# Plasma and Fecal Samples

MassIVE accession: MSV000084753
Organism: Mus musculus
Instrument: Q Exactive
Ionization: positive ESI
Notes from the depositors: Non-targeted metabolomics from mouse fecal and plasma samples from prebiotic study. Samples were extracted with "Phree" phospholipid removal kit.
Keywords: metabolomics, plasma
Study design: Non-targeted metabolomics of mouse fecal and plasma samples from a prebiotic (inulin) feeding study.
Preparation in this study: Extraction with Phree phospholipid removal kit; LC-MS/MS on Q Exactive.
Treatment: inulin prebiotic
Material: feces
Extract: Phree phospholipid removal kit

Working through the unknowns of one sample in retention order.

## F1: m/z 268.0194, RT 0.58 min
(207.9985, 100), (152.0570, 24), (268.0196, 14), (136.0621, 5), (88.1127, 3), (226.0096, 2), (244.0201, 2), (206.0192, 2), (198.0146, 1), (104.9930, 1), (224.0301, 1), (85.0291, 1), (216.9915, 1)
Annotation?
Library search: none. Candidate ion formulas, none certain: C5H12NNaO8P+ (score 0.47, explains 62%); C12H11ClNO2S+ (score 0.46, explains 57%). Neutral losses: C2H4O2 to 207.9985.

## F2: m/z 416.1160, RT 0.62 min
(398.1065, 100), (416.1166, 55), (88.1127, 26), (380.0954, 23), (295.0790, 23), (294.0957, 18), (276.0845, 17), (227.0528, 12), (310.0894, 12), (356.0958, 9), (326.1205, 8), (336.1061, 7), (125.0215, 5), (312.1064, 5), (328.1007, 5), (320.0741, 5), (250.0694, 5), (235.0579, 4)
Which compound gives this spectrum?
Fragment formulas: 398.1065 C15H21NNaO10+, 88.1127 C5H14N+. Tentative composition C15H23NNaO11+.
Structure candidates for C15H23NO11 [M+Na]+, most likely first: 0.16 CC(=O)NC1C(O)CC(O)(C(=O)O)OC1C(OC(C)=O)C(O)COC(C)=O; 0.84 something else

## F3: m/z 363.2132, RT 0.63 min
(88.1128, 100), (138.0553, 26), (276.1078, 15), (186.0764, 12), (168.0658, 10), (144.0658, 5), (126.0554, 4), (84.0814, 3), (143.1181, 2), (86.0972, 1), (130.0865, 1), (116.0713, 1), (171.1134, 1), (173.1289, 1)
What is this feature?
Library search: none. Candidate ion formulas, none certain: C16H31N2O7+ (score 0.81, explains 100%). Assuming C16H31N2O7+: fragments: 276.1078 C11H18NO7+, 138.0553 C7H8NO2+, 88.1128 C5H14N+.
